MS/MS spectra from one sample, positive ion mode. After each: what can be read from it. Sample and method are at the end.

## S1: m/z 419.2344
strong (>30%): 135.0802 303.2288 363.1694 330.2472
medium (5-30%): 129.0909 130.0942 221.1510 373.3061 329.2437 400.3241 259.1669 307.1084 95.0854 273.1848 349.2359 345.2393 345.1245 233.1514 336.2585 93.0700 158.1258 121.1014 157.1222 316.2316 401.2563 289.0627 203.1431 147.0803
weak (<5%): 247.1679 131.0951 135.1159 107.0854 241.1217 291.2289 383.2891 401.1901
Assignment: By mass alone: 157.1222 C9H17O2+, 135.0802 C9H11O+, 129.0909 C7H13O2+, 121.1014 C9H13+, 95.0854 C7H11+, 93.0700 C7H9+. Eluted at 20.8 min.

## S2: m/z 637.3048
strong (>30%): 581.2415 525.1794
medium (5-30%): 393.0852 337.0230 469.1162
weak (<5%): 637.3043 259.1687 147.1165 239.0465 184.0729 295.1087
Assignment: [M+H]+ of C33H50O8P2; best candidate, uncertain: CC(C)(C)c1ccc(OP2(=O)OCC3(CO2)COP(=O)(Oc2ccc(C(C)(C)C)cc2C(C)(C)C)OC3)c(C(C)(C)C)c1. A better scan would help confirm this. Eluted at 20.1 min.
Structure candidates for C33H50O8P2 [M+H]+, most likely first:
CC(C)(C)c1ccc(OP2(=O)OCC3(CO2)COP(=O)(Oc2ccc(C(C)(C)C)cc2C(C)(C)C)OC3)c(C(C)(C)C)c1: 60%
other: 40%
Annotated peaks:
637.3043: C33H51O8P2+ precursor
581.2415: C29H43O8P2+ loss of C4H8
525.1794: C25H35O8P2+
469.1162: C21H27O8P2+
393.0852: C15H23O8P2+
337.0230: C11H15O8P2+
259.1687: C17H23O2+

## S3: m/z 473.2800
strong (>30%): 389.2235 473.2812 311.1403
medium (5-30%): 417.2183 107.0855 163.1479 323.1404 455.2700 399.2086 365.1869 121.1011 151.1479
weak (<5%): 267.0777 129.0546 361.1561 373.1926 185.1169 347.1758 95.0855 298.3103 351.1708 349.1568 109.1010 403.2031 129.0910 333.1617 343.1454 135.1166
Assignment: Formula candidates: C30H37N2O3+ (score 0.54, explains 90%); C29H42ClO3+ (score 0.13, explains 98%). If right, neutral C30H36N2O3, [M+H]+. Assuming C30H37N2O3+: fragment formulas: 455.2700 C30H35N2O2+, 417.2183 C26H29N2O3+, 389.2235 C25H29N2O2+, 365.1869 C22H25N2O3+, 323.1404 C19H19N2O3+, 311.1403 C18H19N2O3+, 163.1479 C12H19+, 151.1479 C11H19+, 129.0546 C6H9O3+, 121.1011 C9H13+, 107.0855 C8H11+. Precursor loses H2O to 455.2700, C4H8 to 417.2183. Eluted at 21.1 min.

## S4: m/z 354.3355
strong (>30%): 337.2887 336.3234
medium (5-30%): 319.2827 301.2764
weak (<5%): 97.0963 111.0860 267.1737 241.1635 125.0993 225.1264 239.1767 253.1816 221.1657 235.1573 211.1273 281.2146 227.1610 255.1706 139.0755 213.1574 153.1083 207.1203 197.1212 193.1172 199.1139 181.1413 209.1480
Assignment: Tentative composition C22H44NO2+. A better scan would help confirm this. Some main peaks are unassigned, so the spectrum may be mixed. Eluted at 21.1 min.

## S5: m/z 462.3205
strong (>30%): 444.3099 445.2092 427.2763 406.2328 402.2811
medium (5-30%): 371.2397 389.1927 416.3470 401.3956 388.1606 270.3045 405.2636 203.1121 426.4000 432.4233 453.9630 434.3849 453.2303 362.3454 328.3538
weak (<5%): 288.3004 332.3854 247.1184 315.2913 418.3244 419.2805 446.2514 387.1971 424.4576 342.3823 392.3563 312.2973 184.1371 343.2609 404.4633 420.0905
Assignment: Composition C27H44NO5+; not identified further. Some main peaks are unassigned, so the spectrum may be mixed. Eluted at 21.4 min.

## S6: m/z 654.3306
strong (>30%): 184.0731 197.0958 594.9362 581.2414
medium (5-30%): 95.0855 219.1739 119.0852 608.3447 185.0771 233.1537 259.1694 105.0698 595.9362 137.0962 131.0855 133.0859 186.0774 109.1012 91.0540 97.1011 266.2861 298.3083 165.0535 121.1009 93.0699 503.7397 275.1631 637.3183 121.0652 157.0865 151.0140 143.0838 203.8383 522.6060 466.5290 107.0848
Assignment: By mass alone: 157.0865 C8H13O3+, 137.0962 C9H13O+, 133.0859 C6H13O3+, 131.0855 C10H11+, 121.1009 C9H13+, 121.0652 C8H9O+, 119.0852 C9H11+, 109.1012 C8H13+, 107.0848 C8H11+, 105.0698 C8H9+, 97.1011 C7H13+, 95.0855 C7H11+, 93.0699 C7H9+, 91.0540 C7H7+. Eluted at 20.5 min.

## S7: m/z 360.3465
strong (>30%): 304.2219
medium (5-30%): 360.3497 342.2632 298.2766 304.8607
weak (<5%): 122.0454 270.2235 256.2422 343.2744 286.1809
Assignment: Tentative composition C21H46NO3+. Some main peaks are unassigned, so the spectrum may be mixed. Eluted at 20.5 min.

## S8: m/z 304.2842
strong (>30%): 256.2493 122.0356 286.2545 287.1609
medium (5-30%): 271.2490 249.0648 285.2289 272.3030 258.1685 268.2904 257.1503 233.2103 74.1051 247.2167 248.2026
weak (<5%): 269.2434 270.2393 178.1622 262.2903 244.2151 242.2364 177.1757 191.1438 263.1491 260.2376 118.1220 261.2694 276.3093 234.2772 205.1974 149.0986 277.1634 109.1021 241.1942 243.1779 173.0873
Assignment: Composition C17H38NO3+; not identified further. A better scan would help confirm this. Some main peaks are unassigned, so the spectrum may be mixed. Eluted at 20.3 min.

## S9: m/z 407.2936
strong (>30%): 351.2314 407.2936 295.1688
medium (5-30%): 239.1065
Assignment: Tentative composition C28H39O2+. Eluted at 21.2 min.
Structure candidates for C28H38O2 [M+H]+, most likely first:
CC(C)(C)c1cc2c(c(-c3c(O)c(C(C)(C)C)cc4c3CCCC4)c1O)CCCC2: 26%
CC(C)=CC1=CC(=C2C=C(C(C)(C)C)C(=O)C(C(C)(C)C)=C2)C=C(C(C)(C)C)C1=O: 5%
CC(C)C1=CC(=C=C2C=C(C(C)(C)C)C(=O)C(C(C)(C)C)=C2)C=C(C(C)(C)C)C1=O (in silico): 3%
other: 66%
Annotated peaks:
407.2936: C28H39O2+ precursor
351.2314: C24H31O2+ loss of C4H8
295.1688: C20H23O2+
239.1065: C16H15O2+

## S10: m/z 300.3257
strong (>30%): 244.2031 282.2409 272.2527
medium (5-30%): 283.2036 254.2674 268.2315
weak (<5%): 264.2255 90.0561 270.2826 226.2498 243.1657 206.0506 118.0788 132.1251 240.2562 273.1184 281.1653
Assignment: Composition C19H42NO+; not identified further. A better scan would help confirm this. Some main peaks are unassigned, so the spectrum may be mixed. Eluted at 20.2 min.

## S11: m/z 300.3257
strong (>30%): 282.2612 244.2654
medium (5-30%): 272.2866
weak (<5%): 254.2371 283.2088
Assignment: Composition C19H42NO+; not identified further. A better scan would help confirm this. Some main peaks are unassigned, so the spectrum may be mixed. Eluted at 21.2 min.

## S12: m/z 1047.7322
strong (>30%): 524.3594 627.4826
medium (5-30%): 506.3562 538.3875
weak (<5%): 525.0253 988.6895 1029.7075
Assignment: Composition C52H109N2O14P2+; not identified further. This ion alone may not settle the call. Some main peaks are unassigned, so the spectrum may be mixed. Eluted at 21.4 min.

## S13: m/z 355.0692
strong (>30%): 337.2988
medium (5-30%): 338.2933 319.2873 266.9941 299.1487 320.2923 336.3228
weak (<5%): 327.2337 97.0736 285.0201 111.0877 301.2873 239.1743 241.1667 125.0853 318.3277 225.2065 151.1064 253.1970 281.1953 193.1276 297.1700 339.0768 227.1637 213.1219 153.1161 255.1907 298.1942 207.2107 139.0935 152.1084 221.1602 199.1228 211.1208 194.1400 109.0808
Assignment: Reads as siloxane background ion. A better scan would help confirm this. Eluted at 20.7 min.

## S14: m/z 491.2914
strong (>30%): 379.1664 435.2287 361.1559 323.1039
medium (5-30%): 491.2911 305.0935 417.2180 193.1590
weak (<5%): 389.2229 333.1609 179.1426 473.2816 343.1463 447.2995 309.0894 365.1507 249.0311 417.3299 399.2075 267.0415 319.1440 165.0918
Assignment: C28H44O5P+; most likely C28H43O5P as [M+H]+. No structure assigned. Eluted at 20.4 min.
Annotated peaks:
491.2911: C28H44O5P+ precursor
435.2287: C24H36O5P+ loss of C4H8
417.2180: C24H34O4P+ loss of C4H10O
379.1664: C20H28O5P+
361.1559: C20H26O4P+
323.1039: C16H20O5P+
305.0935: C16H18O4P+
193.1590: C13H21O+

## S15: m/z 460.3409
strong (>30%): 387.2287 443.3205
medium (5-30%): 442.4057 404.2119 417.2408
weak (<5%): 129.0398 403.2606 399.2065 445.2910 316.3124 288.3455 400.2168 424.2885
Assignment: Composition C28H46NO4+; not identified further. A better scan would help confirm this. Some main peaks are unassigned, so the spectrum may be mixed. Eluted at 21.1 min.

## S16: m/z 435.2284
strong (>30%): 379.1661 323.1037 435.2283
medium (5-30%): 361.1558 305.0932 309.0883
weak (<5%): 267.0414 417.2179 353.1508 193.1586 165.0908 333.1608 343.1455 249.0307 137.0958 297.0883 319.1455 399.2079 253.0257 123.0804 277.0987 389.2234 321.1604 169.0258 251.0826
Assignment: Formula candidates: C24H36O5P+ (score 0.46, explains 97%). Precursor loses C4H8 to 379.1661. Eluted at 20.2 min.

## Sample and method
Organism: Homo sapiens
Mass spectrometer: LTQ Orbitrap Velos
Preparation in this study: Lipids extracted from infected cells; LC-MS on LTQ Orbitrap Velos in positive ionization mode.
Sample: treatment: icSARS-CoV delta ORF6 mutant infection; time: 0 h post-infection; material: cells; strain: 2B4; method: lipidomics, positive ionization, LTQ Orbitrap Velos; dose: MOI 5
Project: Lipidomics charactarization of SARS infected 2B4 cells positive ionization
